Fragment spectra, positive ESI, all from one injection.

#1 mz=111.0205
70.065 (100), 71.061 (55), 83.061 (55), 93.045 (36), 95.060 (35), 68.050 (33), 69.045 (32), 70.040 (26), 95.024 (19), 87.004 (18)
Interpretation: Fragments with one fitting formula: 95.024 C4H3N2O+. Elutes at 442 s.

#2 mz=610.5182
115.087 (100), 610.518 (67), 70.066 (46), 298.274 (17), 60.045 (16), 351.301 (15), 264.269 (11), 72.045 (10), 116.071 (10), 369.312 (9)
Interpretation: Best ion formula, uncertain: C38H69NNaO3+. This ion alone may not settle the call. Elutes at 442 s.

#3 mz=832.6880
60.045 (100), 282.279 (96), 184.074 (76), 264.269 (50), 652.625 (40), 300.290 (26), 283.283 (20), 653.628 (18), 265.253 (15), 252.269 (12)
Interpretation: Losses from the precursor: C6H12O6 to 652.625. Fragments with one fitting formula: 60.045 C2H6NO+. Elutes at 443 s.

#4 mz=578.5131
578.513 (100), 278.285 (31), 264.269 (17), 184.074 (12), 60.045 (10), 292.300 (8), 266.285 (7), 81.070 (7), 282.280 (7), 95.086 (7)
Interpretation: Fragments with one fitting formula: 95.086 C7H11+, 81.070 C6H9+, 60.045 C2H6NO+. Elutes at 445 s.

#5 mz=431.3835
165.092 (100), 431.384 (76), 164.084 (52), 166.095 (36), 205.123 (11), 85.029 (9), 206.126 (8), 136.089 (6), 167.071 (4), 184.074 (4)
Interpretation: Fragments with one fitting formula: 165.092 C10H13O2+, 85.029 C4H5O2+. Formula candidates: C24H51N2O4+ 0.16. Elutes at 448 s.

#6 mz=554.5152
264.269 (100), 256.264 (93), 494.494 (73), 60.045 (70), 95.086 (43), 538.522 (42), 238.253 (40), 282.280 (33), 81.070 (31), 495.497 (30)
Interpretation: Losses from the precursor: C2H4O2 to 494.494. Assigned ions: 264.269 C18H34N+, 256.264 C16H34NO+. Probably Cer 34:1;O3, C34H67NO4, as [M+H]+. Confidence 0.72. Elutes at 449 s.

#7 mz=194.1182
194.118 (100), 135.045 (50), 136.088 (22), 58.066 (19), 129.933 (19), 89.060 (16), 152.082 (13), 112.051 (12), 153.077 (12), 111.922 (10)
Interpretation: Losses from the precursor: C3H9N to 135.045. Best ion formula, uncertain: C11H16NO2+. This scan alone may not settle the call. Elutes at 449 s.

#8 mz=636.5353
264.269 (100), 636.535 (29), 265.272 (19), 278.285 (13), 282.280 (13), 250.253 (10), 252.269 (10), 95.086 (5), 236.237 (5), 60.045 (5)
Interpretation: Formula candidates: C42H70NO3+ 0.76. Assuming C42H70NO3+: peaks explained: 278.285 C19H36N+, 264.269 C18H34N+. Elutes at 449 s.

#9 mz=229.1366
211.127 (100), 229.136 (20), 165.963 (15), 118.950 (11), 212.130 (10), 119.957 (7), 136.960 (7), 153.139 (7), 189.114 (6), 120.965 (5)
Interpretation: Losses from the precursor: H2O to 211.127. Fragments with one fitting formula: 153.139 C9H17N2+. Formula candidates: C11H21N2OS+ 0.38. Elutes at 452 s.

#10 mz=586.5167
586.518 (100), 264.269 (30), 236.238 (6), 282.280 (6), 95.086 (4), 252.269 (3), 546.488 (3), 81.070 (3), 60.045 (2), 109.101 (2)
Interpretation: Fragments: 282.280 C18H36NO+, 264.269 C18H34N+, 236.238 C16H30N+, 95.086 C7H11+. Tentatively the lipid Cer 36:2;O2 (C36H69NO3, [M+Na]+). Confidence 0.52. Elutes at 453 s.

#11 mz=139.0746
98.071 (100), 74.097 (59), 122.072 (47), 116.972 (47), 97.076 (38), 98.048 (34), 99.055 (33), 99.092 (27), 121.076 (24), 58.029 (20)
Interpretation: Fragments with one fitting formula: 122.072 C6H8N3+, 98.071 C4H8N3+, 74.097 C4H12N+. Elutes at 453 s.

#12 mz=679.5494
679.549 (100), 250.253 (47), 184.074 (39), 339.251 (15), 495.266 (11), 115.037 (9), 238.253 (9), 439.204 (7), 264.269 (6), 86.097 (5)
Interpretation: Fragments with one fitting formula: 86.097 C5H12N+. Elutes at 454 s.

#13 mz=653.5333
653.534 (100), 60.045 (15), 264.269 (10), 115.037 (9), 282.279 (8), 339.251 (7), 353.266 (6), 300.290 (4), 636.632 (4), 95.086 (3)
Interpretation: Fragments with one fitting formula: 95.086 C7H11+, 60.045 C2H6NO+. Elutes at 454 s.

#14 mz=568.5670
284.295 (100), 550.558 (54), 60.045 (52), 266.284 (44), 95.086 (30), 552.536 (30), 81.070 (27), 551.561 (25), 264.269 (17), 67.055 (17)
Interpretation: Losses from the precursor: H2O to 550.558. Main product ions: 550.558 C36H72NO2+, 284.295 C18H38NO+, 60.045 C2H6NO+. Probably Cer 36:0;O2, C36H73NO3, as [M+H]+. Confidence 0.79. Elutes at 454 s.

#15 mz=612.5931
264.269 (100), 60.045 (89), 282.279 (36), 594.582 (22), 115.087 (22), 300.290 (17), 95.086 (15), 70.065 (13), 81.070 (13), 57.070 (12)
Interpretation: Losses from the precursor: H2O to 594.582. Peaks explained: 264.269 C18H34N+, 60.045 C2H6NO+. Tentatively the lipid Cer 38:0;O3 (C38H77NO4, [M+H]+). Confidence 0.67. Elutes at 454 s.

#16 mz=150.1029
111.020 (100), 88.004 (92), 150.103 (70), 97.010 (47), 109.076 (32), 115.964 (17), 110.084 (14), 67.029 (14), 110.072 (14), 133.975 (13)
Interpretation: The ion is C8H12N3+. This scan alone may not settle the call. Some main peaks are unassigned, so the spectrum may be mixed. Elutes at 455 s.

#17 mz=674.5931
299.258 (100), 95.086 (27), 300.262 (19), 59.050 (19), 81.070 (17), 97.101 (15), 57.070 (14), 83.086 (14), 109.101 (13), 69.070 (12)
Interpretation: Fragment formulas: 299.258 C18H35O3+, 95.086 C7H11+, 81.070 C6H9+, 59.050 C3H7O+. Best ion formula, uncertain: C39H80NO7+. Elutes at 455 s.

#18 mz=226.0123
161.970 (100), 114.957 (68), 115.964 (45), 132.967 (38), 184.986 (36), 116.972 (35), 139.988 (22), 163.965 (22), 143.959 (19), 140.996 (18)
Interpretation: Reads as inorganic or metal-containing ion. Confidence 0.80. Elutes at 455 s.

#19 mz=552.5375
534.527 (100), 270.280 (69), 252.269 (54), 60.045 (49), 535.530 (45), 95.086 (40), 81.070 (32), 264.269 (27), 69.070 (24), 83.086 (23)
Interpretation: Losses from the precursor: H2O to 534.527. Fragment formulas: 534.527 C35H68NO2+, 270.280 C17H36NO+, 252.269 C17H34N+, 95.086 C7H11+, 81.070 C6H9+, 60.045 C2H6NO+. Tentatively the lipid Cer 35:1;O2 (C35H69NO3, [M+H]+). Confidence 0.55. Elutes at 457 s.

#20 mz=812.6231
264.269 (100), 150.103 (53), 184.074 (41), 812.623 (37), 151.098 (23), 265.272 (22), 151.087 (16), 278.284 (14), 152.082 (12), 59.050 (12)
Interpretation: Fragments with one fitting formula: 151.098 C7H11N4+, 151.087 C8H11N2O+, 150.103 C8H12N3+. Elutes at 458 s.

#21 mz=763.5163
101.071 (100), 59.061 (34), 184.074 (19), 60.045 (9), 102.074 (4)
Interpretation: Fragments with one fitting formula: 101.071 C4H9N2O+, 60.045 C2H6NO+, 59.061 C2H7N2+. Elutes at 459 s.

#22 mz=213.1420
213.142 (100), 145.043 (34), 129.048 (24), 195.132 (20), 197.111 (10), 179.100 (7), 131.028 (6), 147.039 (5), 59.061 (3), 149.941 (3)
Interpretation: Losses from the precursor: H2O to 195.132. Fragments with one fitting formula: 59.061 C2H7N2+. Elutes at 460 s.

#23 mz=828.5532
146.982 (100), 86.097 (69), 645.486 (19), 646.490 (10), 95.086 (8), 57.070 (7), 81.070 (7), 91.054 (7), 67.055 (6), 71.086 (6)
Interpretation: Assigned ions: 146.982 C2H5NaO4P+, 86.097 C5H12N+. Likely formula C46H80NO8P ([M+Na]+, ion C46H80NNaO8P+). Likely class: Glycerophospholipids. Confidence 0.82. Elutes at 461 s.

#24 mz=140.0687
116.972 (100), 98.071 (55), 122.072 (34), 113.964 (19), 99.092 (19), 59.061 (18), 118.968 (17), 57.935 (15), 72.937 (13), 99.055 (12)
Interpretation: Fragments with one fitting formula: 99.055 C4H7N2O+, 98.071 C4H8N3+, 59.061 C2H7N2+. Elutes at 464 s.

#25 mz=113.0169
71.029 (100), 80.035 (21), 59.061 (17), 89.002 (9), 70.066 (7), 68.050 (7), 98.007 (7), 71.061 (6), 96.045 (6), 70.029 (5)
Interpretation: Unknown. Elutes at 464 s.

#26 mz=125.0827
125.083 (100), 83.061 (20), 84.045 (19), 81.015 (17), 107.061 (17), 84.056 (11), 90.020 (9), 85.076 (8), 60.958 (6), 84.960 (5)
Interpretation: The ion is C5H9N4+. This scan alone may not settle the call. Elutes at 465 s.

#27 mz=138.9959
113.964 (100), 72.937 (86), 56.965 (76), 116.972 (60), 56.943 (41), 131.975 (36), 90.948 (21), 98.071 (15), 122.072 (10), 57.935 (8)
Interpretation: Reads as inorganic or metal-containing ion. Confidence 0.80. Elutes at 466 s.

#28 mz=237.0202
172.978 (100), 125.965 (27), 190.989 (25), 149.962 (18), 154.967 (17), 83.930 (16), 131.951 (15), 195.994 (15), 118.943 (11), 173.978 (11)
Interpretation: Reads as inorganic or metal-containing ion. Confidence 0.80. Elutes at 469 s.

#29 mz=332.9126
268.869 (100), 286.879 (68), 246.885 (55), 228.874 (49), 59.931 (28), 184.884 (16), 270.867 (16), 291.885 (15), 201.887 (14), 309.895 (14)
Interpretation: Reads as inorganic or metal-containing ion. Confidence 0.80. Elutes at 469 s.

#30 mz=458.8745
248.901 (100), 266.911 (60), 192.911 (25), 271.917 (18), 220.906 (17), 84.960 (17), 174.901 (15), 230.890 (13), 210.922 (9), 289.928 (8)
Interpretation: Reads as inorganic or metal-containing ion. Confidence 0.80. Elutes at 470 s.

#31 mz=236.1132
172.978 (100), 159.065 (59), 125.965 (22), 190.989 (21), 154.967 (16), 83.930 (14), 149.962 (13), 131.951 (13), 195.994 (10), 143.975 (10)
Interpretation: The ion is C9H18NO6+. Some main peaks are unassigned, so the spectrum may be mixed. Elutes at 475 s.

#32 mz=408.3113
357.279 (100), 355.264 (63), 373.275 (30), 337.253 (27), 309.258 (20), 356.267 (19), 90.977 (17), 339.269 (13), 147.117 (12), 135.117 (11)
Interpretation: Losses from the precursor: H2O + NH3 to 373.275. Assigned ions: 373.275 C24H37O3+, 355.264 C24H35O2+, 337.253 C24H33O+, 309.258 C23H33+, 147.117 C11H15+, 135.117 C10H15+. The ion is C24H42NO4+. Likely class: Steroids and steroid derivatives. Confidence 1.00. Elutes at 478 s.

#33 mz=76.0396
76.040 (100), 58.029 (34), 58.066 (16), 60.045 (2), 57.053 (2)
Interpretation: Losses from the precursor: H2O to 58.029. Tentatively Glycine, NCC(=O)O (C2H5NO2, [M+H]+). Likely class: Carboxylic acids and derivatives. Confidence 0.60. Elutes at 479 s.
Candidates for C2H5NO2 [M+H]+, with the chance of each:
- 0.60 Glycine, NCC(=O)O
- 0.40 something else

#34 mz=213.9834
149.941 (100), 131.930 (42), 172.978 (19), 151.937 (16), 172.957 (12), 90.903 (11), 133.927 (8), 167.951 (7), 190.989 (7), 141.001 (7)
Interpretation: Reads as inorganic or metal-containing ion. Confidence 0.80. Elutes at 482 s.

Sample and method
Organism or sample type: Mus musculus
Acquired on: Q-Exactive
Preparation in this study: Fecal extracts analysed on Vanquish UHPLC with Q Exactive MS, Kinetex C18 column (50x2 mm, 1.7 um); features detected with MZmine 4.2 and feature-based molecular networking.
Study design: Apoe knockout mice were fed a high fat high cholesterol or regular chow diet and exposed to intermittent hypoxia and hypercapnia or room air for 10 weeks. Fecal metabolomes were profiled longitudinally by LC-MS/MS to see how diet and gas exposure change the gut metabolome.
Genotype: Apoe knockout
Material: feces
Dataset: ApoEKO IHC mousegut
Accession: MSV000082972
